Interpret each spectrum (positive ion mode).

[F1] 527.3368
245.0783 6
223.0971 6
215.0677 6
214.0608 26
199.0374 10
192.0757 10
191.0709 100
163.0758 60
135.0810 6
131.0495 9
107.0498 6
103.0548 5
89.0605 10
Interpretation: Fragments with one fitting formula: 135.0810 C9H11O+, 107.0498 C7H7O+, 89.0605 C4H9O2+. Formula: undetermined. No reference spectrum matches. Retention time: 508 s.

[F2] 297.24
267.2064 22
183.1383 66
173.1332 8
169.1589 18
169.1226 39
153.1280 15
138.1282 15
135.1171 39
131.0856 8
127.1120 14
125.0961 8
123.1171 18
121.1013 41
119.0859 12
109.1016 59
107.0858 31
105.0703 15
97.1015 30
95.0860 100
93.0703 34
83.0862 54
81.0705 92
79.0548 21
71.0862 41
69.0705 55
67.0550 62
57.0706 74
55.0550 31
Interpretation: Fragments with one fitting formula: 97.1015 C7H13+, 95.0860 C7H11+, 93.0703 C7H9+, 83.0862 C6H11+, 81.0705 C6H9+, 79.0548 C6H7+, 71.0862 C5H11+, 69.0705 C5H9+, 67.0550 C5H7+, 57.0706 C4H9+, 55.0550 C4H7+. Formula: undetermined. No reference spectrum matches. Retention time: 500 s.

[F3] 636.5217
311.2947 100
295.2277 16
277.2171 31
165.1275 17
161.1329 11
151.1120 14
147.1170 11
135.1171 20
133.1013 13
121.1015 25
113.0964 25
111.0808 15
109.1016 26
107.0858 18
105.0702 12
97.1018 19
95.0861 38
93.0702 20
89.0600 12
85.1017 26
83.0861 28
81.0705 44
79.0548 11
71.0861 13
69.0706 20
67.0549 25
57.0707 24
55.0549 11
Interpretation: Fragments with one fitting formula: 161.1329 C12H17+, 147.1170 C11H15+, 135.1171 C10H15+, 133.1013 C10H13+, 121.1015 C9H13+, 113.0964 C7H13O+, 111.0808 C7H11O+, 109.1016 C8H13+, 107.0858 C8H11+, 105.0702 C8H9+, 97.1018 C7H13+, 95.0861 C7H11+, 93.0702 C7H9+, 89.0600 C4H9O2+, 85.1017 C6H13+, 83.0861 C6H11+, 81.0705 C6H9+, 79.0548 C6H7+, 71.0861 C5H11+, 69.0706 C5H9+, 67.0549 C5H7+, 57.0707 C4H9+, 55.0549 C4H7+. Formula: undetermined. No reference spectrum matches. Retention time: 500 s.

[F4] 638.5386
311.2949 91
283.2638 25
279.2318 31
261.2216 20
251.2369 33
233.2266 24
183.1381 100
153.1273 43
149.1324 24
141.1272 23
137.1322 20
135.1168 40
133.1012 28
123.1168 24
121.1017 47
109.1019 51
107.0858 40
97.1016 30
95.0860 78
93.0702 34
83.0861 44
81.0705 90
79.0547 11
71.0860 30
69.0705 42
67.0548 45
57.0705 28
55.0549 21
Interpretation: Fragments with one fitting formula: 149.1324 C11H17+, 137.1322 C10H17+, 135.1168 C10H15+, 133.1012 C10H13+, 123.1168 C9H15+, 121.1017 C9H13+, 109.1019 C8H13+, 107.0858 C8H11+, 97.1016 C7H13+, 95.0860 C7H11+, 93.0702 C7H9+, 83.0861 C6H11+, 81.0705 C6H9+, 79.0547 C6H7+, 71.0860 C5H11+, 69.0705 C5H9+, 67.0548 C5H7+, 57.0705 C4H9+, 55.0549 C4H7+. Formula: undetermined. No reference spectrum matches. Retention time: 506 s.

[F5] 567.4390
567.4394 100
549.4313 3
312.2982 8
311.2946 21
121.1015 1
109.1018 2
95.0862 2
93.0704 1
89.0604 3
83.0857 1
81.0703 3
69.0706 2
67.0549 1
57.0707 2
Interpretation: Fragments with one fitting formula: 121.1015 C9H13+, 109.1018 C8H13+, 95.0862 C7H11+, 93.0704 C7H9+, 89.0604 C4H9O2+, 83.0857 C6H11+, 81.0703 C6H9+, 69.0706 C5H9+, 57.0707 C4H9+. Formula: undetermined. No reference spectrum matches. Retention time: 511 s.

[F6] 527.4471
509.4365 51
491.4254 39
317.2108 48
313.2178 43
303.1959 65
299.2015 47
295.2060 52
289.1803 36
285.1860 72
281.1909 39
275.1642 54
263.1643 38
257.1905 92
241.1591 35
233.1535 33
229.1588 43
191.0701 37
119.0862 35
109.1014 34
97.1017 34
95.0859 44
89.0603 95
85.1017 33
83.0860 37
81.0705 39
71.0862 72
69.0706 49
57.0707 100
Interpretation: Fragments with one fitting formula: 119.0862 C9H11+, 109.1014 C8H13+, 97.1017 C7H13+, 95.0859 C7H11+, 89.0603 C4H9O2+, 85.1017 C6H13+, 83.0860 C6H11+, 81.0705 C6H9+, 71.0862 C5H11+, 69.0706 C5H9+, 57.0707 C4H9+. Formula: undetermined. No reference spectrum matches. Retention time: 511 s.

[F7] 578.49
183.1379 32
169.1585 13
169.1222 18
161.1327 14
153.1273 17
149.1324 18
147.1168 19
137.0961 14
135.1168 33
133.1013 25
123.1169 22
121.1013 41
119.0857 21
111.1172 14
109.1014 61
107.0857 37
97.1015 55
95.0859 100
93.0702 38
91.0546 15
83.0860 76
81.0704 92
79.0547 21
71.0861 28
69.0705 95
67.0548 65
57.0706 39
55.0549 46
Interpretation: Fragments with one fitting formula: 161.1327 C12H17+, 149.1324 C11H17+, 147.1168 C11H15+, 135.1168 C10H15+, 133.1013 C10H13+, 123.1169 C9H15+, 121.1013 C9H13+, 119.0857 C9H11+, 111.1172 C8H15+, 109.1014 C8H13+, 107.0857 C8H11+, 97.1015 C7H13+, 95.0859 C7H11+, 93.0702 C7H9+, 91.0546 C7H7+, 83.0860 C6H11+, 81.0704 C6H9+, 79.0547 C6H7+, 71.0861 C5H11+, 69.0705 C5H9+, 67.0548 C5H7+, 57.0706 C4H9+, 55.0549 C4H7+. Formula: undetermined. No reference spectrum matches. Retention time: 505 s.

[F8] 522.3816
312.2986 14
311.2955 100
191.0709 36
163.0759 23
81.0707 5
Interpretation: Fragments with one fitting formula: 81.0707 C6H9+. Formula: undetermined. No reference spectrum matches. Retention time: 508 s.

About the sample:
Species: Euphorbiaceae
Instrument: Q-Exactive Plus
Study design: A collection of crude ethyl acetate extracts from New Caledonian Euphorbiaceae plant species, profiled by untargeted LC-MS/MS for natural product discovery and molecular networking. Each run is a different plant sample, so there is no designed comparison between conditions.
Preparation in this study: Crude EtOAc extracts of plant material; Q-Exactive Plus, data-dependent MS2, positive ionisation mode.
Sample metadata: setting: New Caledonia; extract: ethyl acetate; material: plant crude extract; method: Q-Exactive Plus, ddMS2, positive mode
Title: New Caledonian Euphorbiaceae part1
